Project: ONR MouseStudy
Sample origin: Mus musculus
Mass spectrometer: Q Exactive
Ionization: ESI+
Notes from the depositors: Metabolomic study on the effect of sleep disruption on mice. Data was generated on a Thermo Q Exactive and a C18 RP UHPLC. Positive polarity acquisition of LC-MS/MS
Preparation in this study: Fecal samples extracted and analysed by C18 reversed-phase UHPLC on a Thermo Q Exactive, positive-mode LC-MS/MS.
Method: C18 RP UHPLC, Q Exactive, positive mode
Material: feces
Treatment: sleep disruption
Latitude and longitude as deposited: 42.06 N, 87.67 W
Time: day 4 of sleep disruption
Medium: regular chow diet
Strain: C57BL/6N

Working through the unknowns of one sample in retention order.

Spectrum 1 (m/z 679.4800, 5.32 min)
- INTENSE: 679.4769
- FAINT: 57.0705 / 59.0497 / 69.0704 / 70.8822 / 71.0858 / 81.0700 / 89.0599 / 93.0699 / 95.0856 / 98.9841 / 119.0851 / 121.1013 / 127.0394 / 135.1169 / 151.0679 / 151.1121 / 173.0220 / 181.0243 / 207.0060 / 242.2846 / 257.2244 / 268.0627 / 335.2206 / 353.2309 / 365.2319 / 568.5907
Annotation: By mass alone: 135.1169 C10H15+, 121.1013 C9H13+, 119.0851 C9H11+, 95.0856 C7H11+, 93.0699 C7H9+, 89.0599 C4H9O2+, 81.0700 C6H9+, 71.0858 C5H11+, 69.0704 C5H9+, 59.0497 C3H7O+, 57.0705 C4H9+. Possible markers: 89.0599 (polyethylene glycol unit).

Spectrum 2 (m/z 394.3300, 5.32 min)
- INTENSE: 70.0655 [C4H8N+] / 394.3301 [C24H44NO3+ precursor]
- MODERATE: 81.0702 [C6H9+] / 95.0857 [C7H11+] / 105.0700 [C8H9+] / 107.0856 [C8H11+] / 109.1014 [C8H13+] / 121.1014 [C9H13+] / 131.0856 [C10H11+] / 145.1014 [C11H13+] / 149.1335 [C11H17+] / 173.1328 [C13H17+] / 199.1480 [C15H19+] / 335.1675 / 353.1779 / 377.3190
- FAINT: 57.0706 [C4H9+] / 67.0548 [C5H7+] / 69.0452 / 71.0860 [C5H11+] / 83.0857 [C6H11+] / 93.0699 [C7H9+] / 119.0854 [C9H11+] / 132.1017 [C6H14NO2+] / 133.1012 [C10H13+] / 135.1171 [C10H15+] / 147.1172 [C11H15+] / 157.1014 [C12H13+] / 159.1166 [C12H15+] / 163.1485 [C12H19+] / 177.1633 [C13H21+] / 187.1480 [C14H19+] / 189.1636 [C14H21+] / 201.1648 [C15H21+] / 304.2608 / 336.1699
Annotation: Tentatively the lipid FA 19:2 amide of valine (C24H43NO3, [M+H]+). (p = 0.51)

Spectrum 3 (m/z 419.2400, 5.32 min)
- INTENSE: 197.0806 [C10H13O4+]
- MODERATE: 69.0703 [C5H9+] / 71.0860 [C5H11+] / 81.0700 [C6H9+] / 95.0861 [C7H11+] / 99.0806 [C6H11O+] / 109.1013 [C8H13+] / 121.1016 [C9H13+] / 123.1173 [C9H15+]
- FAINT: 57.0705 [C4H9+] / 67.0547 [C5H7+] / 83.0856 [C6H11+] / 85.1015 [C6H13+] / 93.0699 [C7H9+] / 97.1012 [C7H13+] / 107.0859 [C8H11+] / 119.0858 [C9H11+] / 131.0856 [C10H11+] / 133.1018 [C10H13+] / 135.1167 [C10H15+] / 147.1170 [C11H15+] / 151.0751 [C9H11O2+] / 151.1115 [C10H15O+] / 159.1172 [C12H15+] / 161.1334 [C12H17+] / 165.0919 [C10H13O2+] / 173.1322 [C13H17+] / 198.0851 / 213.1644 [C16H21+] / 223.0964 [C12H15O4+] / 255.2124 [C19H27+] / 263.1284 [C15H19O4+] / 273.2210 [C19H29O+] / 317.1725 [C19H25O4+] / 383.3317 / 401.3465
Annotation: Likely formula C24H34O6 ([M+H]+, ion C24H35O6+). (p = 0.76)
